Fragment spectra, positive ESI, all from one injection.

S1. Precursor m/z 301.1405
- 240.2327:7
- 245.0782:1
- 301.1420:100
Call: Tentative composition C16H22NaO4+. A better scan would help confirm this. tR 8.8 min.

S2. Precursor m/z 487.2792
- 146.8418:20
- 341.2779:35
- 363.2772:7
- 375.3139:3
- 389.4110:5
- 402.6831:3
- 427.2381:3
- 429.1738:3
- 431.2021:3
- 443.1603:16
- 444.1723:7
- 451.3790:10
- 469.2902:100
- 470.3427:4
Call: Tentative composition C23H45NaO7P+. A better scan would help confirm this. Much of the strong signal is not assigned to this ion. tR 9.3 min.

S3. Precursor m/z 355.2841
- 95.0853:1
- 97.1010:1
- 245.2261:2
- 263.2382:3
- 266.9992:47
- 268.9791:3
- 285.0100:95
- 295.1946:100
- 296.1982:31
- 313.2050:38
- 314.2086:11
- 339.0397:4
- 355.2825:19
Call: Composition C21H39O4+; not identified further. A better scan would help confirm this. tR 8.7 min.

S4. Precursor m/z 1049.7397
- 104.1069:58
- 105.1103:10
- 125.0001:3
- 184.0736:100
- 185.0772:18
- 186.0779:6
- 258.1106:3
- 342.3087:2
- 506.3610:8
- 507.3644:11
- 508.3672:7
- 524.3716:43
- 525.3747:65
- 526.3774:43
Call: Composition C52H109N2O14P2+; not identified further. The selected precursor is its M+2 isotope peak. tR 9.1 min.

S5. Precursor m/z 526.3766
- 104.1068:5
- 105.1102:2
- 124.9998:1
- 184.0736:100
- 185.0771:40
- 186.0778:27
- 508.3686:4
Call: Composition C26H55NO7P+; not identified further. The selected precursor is its M+2 isotope peak. tR 8.8 min.

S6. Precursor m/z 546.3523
- 104.1069:21 C5H14NO+
- 133.0863:2
- 146.9820:55 C2H5NaO4P+
- 165.0917:1
- 284.8707:1
- 291.2330:2
- 341.3053:35 C21H41O3+
- 363.2855:2
- 487.2799:100 C23H45NaO7P+ (C3H9N lost)
- 527.4091:2
- 546.3577:15 C26H54NNaO7P+ precursor
Call: Tentatively the lipid LPC 18:0 (C26H54NO7P, [M+Na]+). tR 8.9 min.

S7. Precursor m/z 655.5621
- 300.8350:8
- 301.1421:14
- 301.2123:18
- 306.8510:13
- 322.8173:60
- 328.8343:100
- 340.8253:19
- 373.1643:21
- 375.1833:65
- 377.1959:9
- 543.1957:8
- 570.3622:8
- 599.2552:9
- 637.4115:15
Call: Tentative composition C38H75N2O6+. A better scan would help confirm this. tR 9.0 min.

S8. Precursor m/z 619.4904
- 303.2294:1
- 337.2358:4 C18H34NaO4+
- 338.2391:2
- 339.2509:57 C18H36NaO4+
- 340.2536:1
- 619.4904:100 C36H68NaO6+ precursor
Call: Tentative composition C36H68NaO6+. tR 8.7 min.

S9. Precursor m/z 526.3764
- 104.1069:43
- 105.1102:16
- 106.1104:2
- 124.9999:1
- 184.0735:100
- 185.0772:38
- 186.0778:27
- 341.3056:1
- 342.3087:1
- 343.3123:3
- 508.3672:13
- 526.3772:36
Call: Composition C26H55NO7P+; not identified further. The selected precursor is its M+2 isotope peak. tR 9.3 min.

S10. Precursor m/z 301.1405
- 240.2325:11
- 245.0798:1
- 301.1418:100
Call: Composition C16H22NaO4+; not identified further. Another ion of the same compound would help confirm this. tR 9.3 min.

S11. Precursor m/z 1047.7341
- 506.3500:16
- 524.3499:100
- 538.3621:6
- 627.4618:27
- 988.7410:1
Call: Composition C52H109N2O14P2+; not identified further. A better scan would help confirm this. Much of the strong signal is not assigned to this ion. tR 9.3 min.

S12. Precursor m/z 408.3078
- 137.0186:20
- 139.0796:5
- 158.8420:4
- 189.8535:5
- 250.1792:7
- 303.1537:4
- 306.8525:6
- 322.8174:33
- 334.2714:100 C19H37NNaO2+ (C3H6O2 lost)
- 340.8319:6
- 368.3467:5
- 390.3008:5
- 390.3436:7
- 408.3134:16 C22H43NNaO4+ precursor
Call: Tentative composition C22H43NNaO4+. Another ion of the same compound would help confirm this. tR 9.9 min.

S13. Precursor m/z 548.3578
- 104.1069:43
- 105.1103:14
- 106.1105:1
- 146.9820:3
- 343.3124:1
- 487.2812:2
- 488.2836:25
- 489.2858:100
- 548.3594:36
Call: Tentative composition C26H54NNaO7P+. The selected precursor is its M+2 isotope peak. tR 9.2 min.

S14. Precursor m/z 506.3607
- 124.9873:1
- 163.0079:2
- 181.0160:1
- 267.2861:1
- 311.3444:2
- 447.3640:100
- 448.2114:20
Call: Tentative composition C26H53NO6P+. A better scan would help confirm this. tR 9.1 min.

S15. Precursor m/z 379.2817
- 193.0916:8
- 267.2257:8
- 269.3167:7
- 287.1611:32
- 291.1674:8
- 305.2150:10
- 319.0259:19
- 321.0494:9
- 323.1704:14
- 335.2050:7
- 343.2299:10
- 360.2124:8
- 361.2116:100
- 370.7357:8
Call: Composition C21H40NaO4+; not identified further. Another ion of the same compound would help confirm this. Much of the strong signal is not assigned to this ion. tR 9.9 min.

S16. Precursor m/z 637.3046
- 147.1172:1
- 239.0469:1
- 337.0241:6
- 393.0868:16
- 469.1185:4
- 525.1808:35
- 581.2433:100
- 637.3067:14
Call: Neutral losses: C4H8 to 581.2433. Tentative formulas, best first: C29H49O15+ (score 0.73, explains 96%). Top candidate: [M+H]+ of C29H48O15. Assuming C29H49O15+: fragments: 581.2433 C25H41O15+, 525.1808 C21H33O15+, 393.0868 C11H21O15+, 337.0241 C7H13O15+. tR 8.3 min.

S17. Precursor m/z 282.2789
- 95.0854:3 C7H11+ (C11H25NO lost)
- 97.1011:4 C7H13+ (C11H23NO lost)
- 109.1012:3 C8H13+ (C10H23NO lost)
- 111.1170:4 C8H15+ (C10H21NO lost)
- 114.0915:4 C6H12NO+ (C12H24 lost)
- 121.1013:3 C9H13+ (C9H23NO lost)
- 128.1071:4 C7H14NO+ (C11H22 lost)
- 135.1171:4 C10H15+ (C8H21NO lost)
- 142.1229:3 C8H16NO+ (C10H20 lost)
- 149.1327:4 C11H17+ (C7H19NO lost)
- 163.1484:3
- 247.2425:19 C18H31+ (H2O + NH3 lost)
- 265.2529:20 C18H33O+ (NH3 lost)
- 282.2795:100 C18H36NO+ precursor
Call: Tentatively the lipid FA 18:1 amide (C18H35NO, [M+H]+). tR 9.7 min.

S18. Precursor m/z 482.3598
- 104.1069:100 C5H14NO+
- 124.9999:4
- 184.0734:20 C5H15NO4P+
- 421.2094:2
- 482.3601:59 C24H53NO6P+ precursor
Call: Likely the lipid LPC O-16:0 (C24H52NO6P, [M+H]+). tR 8.4 min.

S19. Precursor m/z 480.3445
- 104.1069:12 C5H14NO+
- 124.9997:1
- 181.0262:3 C5H10O5P+
- 184.0736:4 C5H15NO4P+
- 240.0998:5 C8H19NO5P+
- 308.2953:1 C20H38NO+ (C4H13O5P lost)
- 339.2897:14 C21H39O3+ (C3H12NO3P lost)
- 480.3455:100 C24H51NO6P+ precursor
Call: Likely formula C24H50NO6P ([M+H]+, ion C24H51NO6P+). tR 8.3 min.

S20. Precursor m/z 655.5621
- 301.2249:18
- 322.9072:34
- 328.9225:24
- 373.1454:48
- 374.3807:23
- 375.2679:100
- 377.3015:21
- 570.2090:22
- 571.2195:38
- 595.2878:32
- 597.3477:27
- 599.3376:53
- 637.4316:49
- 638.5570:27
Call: Tentative composition C38H75N2O6+. A better scan would help confirm this. Much of the strong signal is not assigned to this ion. tR 9.0 min.

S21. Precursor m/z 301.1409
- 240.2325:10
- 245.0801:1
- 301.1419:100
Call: Composition C16H22NaO4+; not identified further. Another ion of the same compound would help confirm this. tR 9.7 min.

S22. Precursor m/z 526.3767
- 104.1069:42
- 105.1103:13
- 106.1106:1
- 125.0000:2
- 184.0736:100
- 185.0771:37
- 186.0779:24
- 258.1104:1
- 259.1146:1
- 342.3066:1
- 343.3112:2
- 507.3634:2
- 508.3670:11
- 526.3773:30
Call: Composition C26H55NO7P+; not identified further. The selected precursor is its M+2 isotope peak. tR 9.1 min.

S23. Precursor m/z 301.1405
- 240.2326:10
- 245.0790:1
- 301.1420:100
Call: Composition C16H22NaO4+; not identified further. Another ion of the same compound would help confirm this. tR 8.3 min.

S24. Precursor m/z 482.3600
- 104.1069:100 C5H14NO+
- 124.9999:4 C2H6O4P+
- 184.0736:21 C5H15NO4P+
- 240.0996:1
- 482.3605:65 C24H53NO6P+ precursor
Call: Likely the lipid LPC O-16:0 (C24H52NO6P, [M+H]+). tR 8.2 min.

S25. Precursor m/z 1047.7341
- 104.1069:54 C5H14NO+
- 124.9999:3
- 184.0735:93 C5H15NO4P+
- 258.1105:3
- 341.3051:3
- 506.3607:17 C26H53NO6P+
- 524.3715:100
- 538.3868:1
Call: Composition C52H109N2O14P2+; not identified further. Likely class: Glycerophospholipids. tR 9.3 min.

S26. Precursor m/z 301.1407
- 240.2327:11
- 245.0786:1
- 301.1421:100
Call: Tentative composition C16H22NaO4+. A better scan would help confirm this. tR 8.5 min.

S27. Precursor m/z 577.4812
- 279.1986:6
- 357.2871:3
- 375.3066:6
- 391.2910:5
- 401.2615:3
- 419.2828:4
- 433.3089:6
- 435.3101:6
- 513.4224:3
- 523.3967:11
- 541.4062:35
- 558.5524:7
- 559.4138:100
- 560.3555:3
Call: Composition C36H65O5+; not identified further. A better scan would help confirm this. Much of the strong signal is not assigned to this ion. tR 8.2 min.

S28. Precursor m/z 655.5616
- 104.9924:10
- 184.0734:6
- 216.2529:3
- 286.1595:3
- 301.1412:18
- 301.2116:100 C15H29N2O4+
- 328.8334:11
- 356.2984:3
- 375.1830:11
- 377.2057:5
- 573.4191:6
- 590.0236:3
- 598.7210:4
- 599.2505:3
Call: Tentative composition C38H75N2O6+. A better scan would help confirm this. tR 8.8 min.

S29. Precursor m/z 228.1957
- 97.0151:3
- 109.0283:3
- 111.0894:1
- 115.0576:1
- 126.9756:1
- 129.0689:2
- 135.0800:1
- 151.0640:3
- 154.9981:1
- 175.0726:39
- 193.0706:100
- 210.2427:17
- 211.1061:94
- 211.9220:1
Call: Tentative composition C13H26NO2+. A better scan would help confirm this. Much of the strong signal is not assigned to this ion. tR 9.8 min.

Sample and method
Instrument: LTQ Velos ETD
Run type: pooled QC
Method: LC-MS/MS lipidomics positive mode
Project: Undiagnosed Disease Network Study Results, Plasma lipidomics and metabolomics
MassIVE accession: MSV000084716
